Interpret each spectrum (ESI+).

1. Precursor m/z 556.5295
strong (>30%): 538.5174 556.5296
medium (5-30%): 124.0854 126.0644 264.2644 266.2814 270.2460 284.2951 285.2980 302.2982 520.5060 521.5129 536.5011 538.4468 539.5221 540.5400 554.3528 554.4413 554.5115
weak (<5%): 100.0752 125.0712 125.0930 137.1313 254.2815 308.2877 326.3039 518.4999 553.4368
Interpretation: A weak lead: Cer 34:0;O3, C34H69NO4, [M+H]+. Elutes at 9.5 min.

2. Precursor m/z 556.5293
strong (>30%): 538.5179 [C34H68NO3+] 556.5288 [C34H70NO4+ precursor]
medium (5-30%): 83.0858 [C6H11+] 124.0856 125.0777 254.2512 264.2684 [C18H34N+] 266.2842 [C18H36N+] 284.2948 [C18H38NO+] 285.2988 300.2855 519.4957 520.4806 520.5122 522.5183 536.5082 539.5215 553.4664 554.4205 554.4599
weak (<5%): 123.0371 227.1922 265.2681 282.2813 283.1393 312.2554 537.5113 539.4017
Interpretation: A weak lead: Cer 34:0;O3, C34H69NO4, [M+H]+. Elutes at 9.5 min.

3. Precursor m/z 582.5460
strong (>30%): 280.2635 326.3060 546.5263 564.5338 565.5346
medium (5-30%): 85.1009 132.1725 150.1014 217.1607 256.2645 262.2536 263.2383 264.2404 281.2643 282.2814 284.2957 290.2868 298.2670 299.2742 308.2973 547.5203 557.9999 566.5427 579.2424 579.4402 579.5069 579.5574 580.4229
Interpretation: Likely the lipid Cer 36:1;O3 (C36H71NO4, [M+H]+). Elutes at 9.5 min.

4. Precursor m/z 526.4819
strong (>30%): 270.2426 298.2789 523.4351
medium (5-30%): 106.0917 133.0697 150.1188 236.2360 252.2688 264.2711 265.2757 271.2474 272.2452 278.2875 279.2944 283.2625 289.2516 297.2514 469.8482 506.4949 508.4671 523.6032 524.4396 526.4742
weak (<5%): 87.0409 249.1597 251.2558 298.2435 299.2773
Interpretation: The ion is C32H64NO4+. Much of the strong signal is not assigned to this ion. Elutes at 9.5 min.

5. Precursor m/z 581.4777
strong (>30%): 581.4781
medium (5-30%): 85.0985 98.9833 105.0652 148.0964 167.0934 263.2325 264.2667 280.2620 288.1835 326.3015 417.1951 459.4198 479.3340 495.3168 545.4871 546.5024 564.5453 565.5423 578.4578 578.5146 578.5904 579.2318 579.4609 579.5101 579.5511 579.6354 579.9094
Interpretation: Low-mass fragments fit 148.0964 C6H14NO3+, 105.0652 C3H9N2O2+. Elutes at 9.5 min.

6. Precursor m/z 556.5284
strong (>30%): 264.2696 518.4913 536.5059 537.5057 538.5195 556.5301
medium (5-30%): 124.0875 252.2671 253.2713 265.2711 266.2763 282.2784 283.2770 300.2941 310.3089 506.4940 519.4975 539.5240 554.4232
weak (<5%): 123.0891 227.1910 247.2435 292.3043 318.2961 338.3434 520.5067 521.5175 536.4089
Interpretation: The ion is C34H70NO4+. This scan alone may not settle the call. Elutes at 9.5 min.

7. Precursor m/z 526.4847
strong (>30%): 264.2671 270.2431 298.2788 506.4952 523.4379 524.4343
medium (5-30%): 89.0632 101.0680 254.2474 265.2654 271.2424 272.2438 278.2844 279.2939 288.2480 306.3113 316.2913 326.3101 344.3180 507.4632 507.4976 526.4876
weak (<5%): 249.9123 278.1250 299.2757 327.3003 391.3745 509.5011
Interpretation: The ion is C32H64NO4+. This scan alone may not settle the call. Much of the strong signal is not assigned to this ion. Elutes at 9.5 min.

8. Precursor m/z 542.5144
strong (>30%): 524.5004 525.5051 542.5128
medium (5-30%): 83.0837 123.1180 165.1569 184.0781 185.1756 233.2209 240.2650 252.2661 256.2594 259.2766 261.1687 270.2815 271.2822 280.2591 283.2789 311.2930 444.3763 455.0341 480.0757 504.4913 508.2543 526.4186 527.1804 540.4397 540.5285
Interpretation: Tentative composition C33H68NO4+. Elutes at 9.6 min.

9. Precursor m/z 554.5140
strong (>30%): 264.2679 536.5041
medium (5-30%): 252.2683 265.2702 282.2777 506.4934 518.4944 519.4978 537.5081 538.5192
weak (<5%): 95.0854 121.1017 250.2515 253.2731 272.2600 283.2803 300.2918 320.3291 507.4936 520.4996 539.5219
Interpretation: A weak lead: Cer 34:1;O3, C34H67NO4, [M+H]+. Elutes at 9.6 min.

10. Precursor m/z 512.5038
strong (>30%): 284.2933 [C18H38NO+] 494.4959 495.5001 512.5032 [C32H66NO3+ precursor]
medium (5-30%): 75.0652 81.0705 98.9825 111.1164 [C8H15+] 144.1321 159.1010 [C8H15O3+] 200.1976 228.2317 [C14H30NO+] 266.2811 [C18H36N+] 267.2921 282.8317 284.1155 285.3008 294.3133 [C20H40N+] 302.3022 [C18H40NO2+] 303.3100 312.3295 335.1751 466.3825 476.4878 494.4024 496.4995 509.4185 510.4214
Interpretation: A weak lead: Cer 32:0;O2, C32H65NO3, [M+H]+. Elutes at 9.6 min.

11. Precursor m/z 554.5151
strong (>30%): 264.2683 [C18H34N+] 536.5047 537.5082
medium (5-30%): 252.2674 [C17H34N+] 265.2726 282.2791 [C18H36NO+] 506.4924 [C33H64NO2+] 518.4932 [C34H64NO2+] 519.4998 538.5142
weak (<5%): 236.2368 250.2523 253.2723 254.2515 266.2766 283.2826 312.2554 320.3357 507.5015
Interpretation: A weak lead: Cer 34:1;O3, C34H67NO4, [M+H]+. Elutes at 9.6 min.

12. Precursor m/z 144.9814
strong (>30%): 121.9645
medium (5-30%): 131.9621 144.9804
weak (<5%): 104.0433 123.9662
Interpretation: Reads as inorganic or metal-containing ion. Elutes at 9.6 min.

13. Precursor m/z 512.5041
strong (>30%): 494.4911 [C32H64NO2+] 512.5041 [C32H66NO3+ precursor]
medium (5-30%): 200.2004 [C12H26NO+] 228.2059 228.2332 266.2845 284.2925 [C18H38NO+] 294.3136 [C20H40N+] 302.2977 312.3224 [C20H42NO+] 313.3264 495.5017 496.5035
weak (<5%): 85.0990 95.0833 229.2335 264.2675 283.3141 285.2926 327.2006 330.3375 382.3405 452.2333 471.3636 476.4779 [C32H62NO+] 477.4960 509.4201 510.8331
Interpretation: A weak lead: Cer 32:0;O2, C32H65NO3, [M+H]+. Elutes at 9.6 min.

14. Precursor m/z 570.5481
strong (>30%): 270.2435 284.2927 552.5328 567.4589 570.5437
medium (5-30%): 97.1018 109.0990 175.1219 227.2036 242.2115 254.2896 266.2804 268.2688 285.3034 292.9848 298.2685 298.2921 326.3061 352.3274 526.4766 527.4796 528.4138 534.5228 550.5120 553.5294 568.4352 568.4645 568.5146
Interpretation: The ion is C35H72NO4+. This scan alone may not settle the call. Elutes at 9.6 min.

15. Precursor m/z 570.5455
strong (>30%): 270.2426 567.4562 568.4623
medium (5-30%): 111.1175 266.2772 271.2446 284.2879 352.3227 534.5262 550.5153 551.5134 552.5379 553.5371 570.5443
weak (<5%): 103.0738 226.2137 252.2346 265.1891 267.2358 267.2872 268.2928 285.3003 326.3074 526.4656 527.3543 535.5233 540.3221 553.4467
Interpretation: Tentative composition C35H72NO4+. Elutes at 9.6 min.

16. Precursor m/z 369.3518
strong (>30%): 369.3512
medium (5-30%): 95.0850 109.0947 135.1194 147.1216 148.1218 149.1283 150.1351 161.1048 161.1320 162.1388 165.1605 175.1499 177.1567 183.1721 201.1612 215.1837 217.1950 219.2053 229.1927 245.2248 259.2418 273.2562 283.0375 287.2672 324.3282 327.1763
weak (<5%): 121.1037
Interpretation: The ion is C27H45+. Elutes at 9.7 min.

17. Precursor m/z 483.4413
strong (>30%): 201.1828 [C12H25O2+] 265.2523 [C18H33O+] 283.2614 [C18H35O2+]
medium (5-30%): 83.0860 [C6H11+] 95.0847 [C7H11+] 97.0633 [C6H9O+] 98.9845 125.1323 [C9H17+] 135.1171 149.1329 153.1282 157.1234 163.1429 167.1436 167.1841 183.1746 195.1742 [C13H23O+] 199.1698 213.1853 219.1933 [C12H27O3+] 247.2386 255.2187 266.2581 447.4149 [C30H55O2+] 480.5143 481.2738 481.3374 481.5297
Interpretation: [M+H]+ of C30H58O4; a weak lead is 12-dodecanoyloxyoctadecanoic acid, CCCCCCCCCCCC(=O)OC(CCCCCC)CCCCCCCCCCC(=O)O or something close to it. Elutes at 9.7 min.
Ranked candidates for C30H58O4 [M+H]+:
10% FAHFA 30:0, CCCCCCCCCCCC(=O)OC(CCCCCCCCC)CCCCCCCC(=O)O
10% 12-dodecanoyloxyoctadecanoic acid, CCCCCCCCCCCC(=O)OC(CCCCCC)CCCCCCCCCCC(=O)O
4% 10-dodecanoyloxyoctadecanoic acid, CCCCCCCCCCCC(=O)OC(CCCCCCCC)CCCCCCCCC(=O)O
76% none of these

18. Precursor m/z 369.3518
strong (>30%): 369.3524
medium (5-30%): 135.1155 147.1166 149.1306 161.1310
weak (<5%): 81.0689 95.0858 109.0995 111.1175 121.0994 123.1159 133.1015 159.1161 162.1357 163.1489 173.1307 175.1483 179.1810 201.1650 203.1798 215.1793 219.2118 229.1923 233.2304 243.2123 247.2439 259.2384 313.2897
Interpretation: Low-mass fragments fit 173.1307 C13H17+, 161.1310 C12H17+, 159.1161 C12H15+, 147.1166 C11H15+, 135.1155 C10H15+, 123.1159 C9H15+, 95.0858 C7H11+, 81.0689 C6H9+. Elutes at 9.7 min.

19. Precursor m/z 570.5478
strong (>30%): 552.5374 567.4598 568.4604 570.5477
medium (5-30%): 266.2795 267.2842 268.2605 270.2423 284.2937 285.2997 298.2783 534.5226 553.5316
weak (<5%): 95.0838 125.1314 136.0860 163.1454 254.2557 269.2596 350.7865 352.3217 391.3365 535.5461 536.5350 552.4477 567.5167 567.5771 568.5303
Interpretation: Mass differences fit H2O to 552.5374, 2 H2O to 534.5226. Elutes at 9.7 min.

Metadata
Organism or sample type: Homo sapiens
Mass spectrometer: maXis impact HD
Preparation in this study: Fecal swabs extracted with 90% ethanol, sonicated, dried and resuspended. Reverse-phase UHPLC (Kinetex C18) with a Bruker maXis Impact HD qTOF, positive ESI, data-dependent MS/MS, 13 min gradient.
Extract: 90% ethanol-water
Material: stool (fecal swab)
Method: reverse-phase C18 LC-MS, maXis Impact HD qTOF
Title: American Gut Phase 1 - Metabolomics
Tags: human, stool, fecal, metabolome
